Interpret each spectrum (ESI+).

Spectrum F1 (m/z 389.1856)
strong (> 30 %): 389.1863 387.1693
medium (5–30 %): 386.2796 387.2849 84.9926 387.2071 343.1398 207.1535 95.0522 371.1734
Losses from the precursor: H2O to 371.1734. It comes off at 128 s.

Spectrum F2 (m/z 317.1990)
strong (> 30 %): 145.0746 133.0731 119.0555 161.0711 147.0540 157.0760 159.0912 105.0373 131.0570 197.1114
Low-mass fragments fit 157.0760 C10H9N2+. It comes off at 125 s.

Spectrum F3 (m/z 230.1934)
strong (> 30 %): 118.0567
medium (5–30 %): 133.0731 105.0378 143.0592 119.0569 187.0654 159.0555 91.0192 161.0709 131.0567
No confident match or formula. It comes off at 138 s.

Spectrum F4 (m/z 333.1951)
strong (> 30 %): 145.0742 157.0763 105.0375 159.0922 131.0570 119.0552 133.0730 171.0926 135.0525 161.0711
Low-mass fragments fit 157.0763 C10H9N2+. It comes off at 131 s.

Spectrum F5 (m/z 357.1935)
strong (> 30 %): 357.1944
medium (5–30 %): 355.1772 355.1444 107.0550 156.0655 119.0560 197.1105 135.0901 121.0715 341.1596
Low-mass fragments fit 156.0655 C7H10NO3+. It comes off at 149 s.

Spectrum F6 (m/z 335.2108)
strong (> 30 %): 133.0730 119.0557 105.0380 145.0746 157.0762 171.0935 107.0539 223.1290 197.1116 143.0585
Low-mass fragments fit 157.0762 C10H9N2+. It comes off at 137 s.

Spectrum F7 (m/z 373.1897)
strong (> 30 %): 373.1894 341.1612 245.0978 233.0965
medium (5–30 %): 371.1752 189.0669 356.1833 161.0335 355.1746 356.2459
Unknown. It comes off at 150 s.

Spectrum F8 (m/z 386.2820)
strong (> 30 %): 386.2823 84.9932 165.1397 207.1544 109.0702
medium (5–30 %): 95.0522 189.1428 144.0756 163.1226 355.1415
Low-mass fragments fit 163.1226 C10H15N2+. It comes off at 130 s.

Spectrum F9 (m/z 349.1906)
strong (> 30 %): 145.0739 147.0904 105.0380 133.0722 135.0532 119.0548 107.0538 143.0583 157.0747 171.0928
Unknown. It comes off at 143 s.

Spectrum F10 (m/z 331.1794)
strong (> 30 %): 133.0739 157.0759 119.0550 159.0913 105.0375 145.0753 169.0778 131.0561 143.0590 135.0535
Low-mass fragments fit 157.0759 C10H9N2+. It comes off at 144 s.

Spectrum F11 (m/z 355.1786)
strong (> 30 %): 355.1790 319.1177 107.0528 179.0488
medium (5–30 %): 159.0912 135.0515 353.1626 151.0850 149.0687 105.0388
Unknown. It comes off at 156 s.

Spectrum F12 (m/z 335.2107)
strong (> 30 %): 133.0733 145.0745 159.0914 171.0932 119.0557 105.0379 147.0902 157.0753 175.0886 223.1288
Unknown. It comes off at 149 s.

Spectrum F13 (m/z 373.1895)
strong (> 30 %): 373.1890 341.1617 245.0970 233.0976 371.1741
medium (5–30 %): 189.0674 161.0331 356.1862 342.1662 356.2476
Losses from the precursor: CH4O to 341.1617. It comes off at 152 s.

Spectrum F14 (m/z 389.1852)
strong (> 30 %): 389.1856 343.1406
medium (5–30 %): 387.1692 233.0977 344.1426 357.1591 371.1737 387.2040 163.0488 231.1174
Losses from the precursor: H2O to 371.1737, CH4O to 357.1591. It comes off at 125 s.

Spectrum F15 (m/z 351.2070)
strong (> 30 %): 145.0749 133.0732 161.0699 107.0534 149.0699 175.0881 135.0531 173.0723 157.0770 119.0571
Unassigned. It comes off at 130 s.

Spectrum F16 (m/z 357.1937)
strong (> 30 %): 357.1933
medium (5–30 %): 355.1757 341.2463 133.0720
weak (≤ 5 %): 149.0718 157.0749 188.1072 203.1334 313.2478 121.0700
Unassigned. It comes off at 138 s.

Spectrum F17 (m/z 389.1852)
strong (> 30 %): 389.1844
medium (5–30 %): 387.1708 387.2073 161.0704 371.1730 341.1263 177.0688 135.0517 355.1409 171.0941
Losses from the precursor: H2O to 371.1730. It comes off at 135 s.

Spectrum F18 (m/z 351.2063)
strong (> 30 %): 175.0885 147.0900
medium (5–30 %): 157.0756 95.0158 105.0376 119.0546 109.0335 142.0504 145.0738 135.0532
Low-mass fragments fit 157.0756 C10H9N2+, 142.0504 C6H8NO3+. It comes off at 152 s.

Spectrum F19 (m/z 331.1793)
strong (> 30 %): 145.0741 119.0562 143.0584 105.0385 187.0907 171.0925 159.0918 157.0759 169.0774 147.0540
Low-mass fragments fit 157.0759 C10H9N2+. It comes off at 140 s.

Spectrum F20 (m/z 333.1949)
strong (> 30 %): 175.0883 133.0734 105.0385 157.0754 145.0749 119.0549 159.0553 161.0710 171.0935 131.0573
No annotation. It comes off at 146 s.

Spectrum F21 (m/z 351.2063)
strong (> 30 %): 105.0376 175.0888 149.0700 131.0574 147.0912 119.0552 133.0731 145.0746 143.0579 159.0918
Low-mass fragments fit 147.0912 C9H11N2+. It comes off at 141 s.

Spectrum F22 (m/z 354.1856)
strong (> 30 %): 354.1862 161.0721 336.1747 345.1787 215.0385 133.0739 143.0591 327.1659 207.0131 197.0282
Losses from the precursor: H2O to 336.1747. It comes off at 135 s.

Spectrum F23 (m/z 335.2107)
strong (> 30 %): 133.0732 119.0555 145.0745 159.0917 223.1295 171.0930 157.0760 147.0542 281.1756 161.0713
Low-mass fragments fit 157.0760 C10H9N2+. It comes off at 134 s.

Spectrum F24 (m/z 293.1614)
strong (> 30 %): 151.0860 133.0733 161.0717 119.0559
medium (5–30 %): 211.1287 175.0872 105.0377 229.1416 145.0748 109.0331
No confident match or formula. It comes off at 156 s.

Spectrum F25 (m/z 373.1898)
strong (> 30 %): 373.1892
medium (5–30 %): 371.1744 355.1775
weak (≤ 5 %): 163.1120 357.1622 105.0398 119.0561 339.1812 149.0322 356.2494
Losses from the precursor: H2O to 355.1775. Low-mass fragments fit 163.1120 C11H15O+. It comes off at 146 s.

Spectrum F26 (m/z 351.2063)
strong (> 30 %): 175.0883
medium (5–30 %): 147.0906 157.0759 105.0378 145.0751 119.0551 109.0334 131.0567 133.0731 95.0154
Low-mass fragments fit 157.0759 C10H9N2+. It comes off at 151 s.

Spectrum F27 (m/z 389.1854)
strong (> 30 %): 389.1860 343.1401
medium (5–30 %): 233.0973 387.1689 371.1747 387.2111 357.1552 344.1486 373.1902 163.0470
Losses from the precursor: H2O to 371.1747. It comes off at 126 s.

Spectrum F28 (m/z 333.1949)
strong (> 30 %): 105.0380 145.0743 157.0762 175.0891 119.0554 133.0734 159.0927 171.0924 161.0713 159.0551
Low-mass fragments fit 157.0762 C10H9N2+. It comes off at 147 s.

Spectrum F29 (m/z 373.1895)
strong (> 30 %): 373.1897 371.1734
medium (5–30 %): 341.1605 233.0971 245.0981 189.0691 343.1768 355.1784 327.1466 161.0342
Losses from the precursor: H2O to 355.1784, C2H6O to 327.1466. It comes off at 154 s.

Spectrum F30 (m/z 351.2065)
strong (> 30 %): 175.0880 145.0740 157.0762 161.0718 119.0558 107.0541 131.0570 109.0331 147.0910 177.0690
Low-mass fragments fit 157.0762 C10H9N2+. It comes off at 156 s.

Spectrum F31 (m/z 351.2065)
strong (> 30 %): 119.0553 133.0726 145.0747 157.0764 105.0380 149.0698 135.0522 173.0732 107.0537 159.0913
Low-mass fragments fit 157.0764 C10H9N2+. It comes off at 132 s.

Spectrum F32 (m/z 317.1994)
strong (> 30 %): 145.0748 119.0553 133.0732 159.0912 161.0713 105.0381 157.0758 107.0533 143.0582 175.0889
Low-mass fragments fit 157.0758 C10H9N2+. It comes off at 128 s.

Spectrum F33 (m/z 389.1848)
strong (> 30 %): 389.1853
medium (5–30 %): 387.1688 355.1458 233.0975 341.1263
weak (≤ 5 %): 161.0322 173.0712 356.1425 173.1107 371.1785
No confident match or formula. It comes off at 133 s.

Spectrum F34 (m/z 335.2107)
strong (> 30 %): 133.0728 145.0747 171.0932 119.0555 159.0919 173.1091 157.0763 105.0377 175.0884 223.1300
Low-mass fragments fit 157.0763 C10H9N2+. It comes off at 124 s.

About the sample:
Sample origin: Sarcophyton trocheliophorum
MS platform: maXis
Sample: material: soft coral tissue, dried; latitude and longitude as deposited: 7.31 N, 134.52 E; method: C18 reverse phase, ESI positive, maXis; extract: dichloromethane-methanol (1:1)
Study: Sarcophyton coral samples from Palau
Accession: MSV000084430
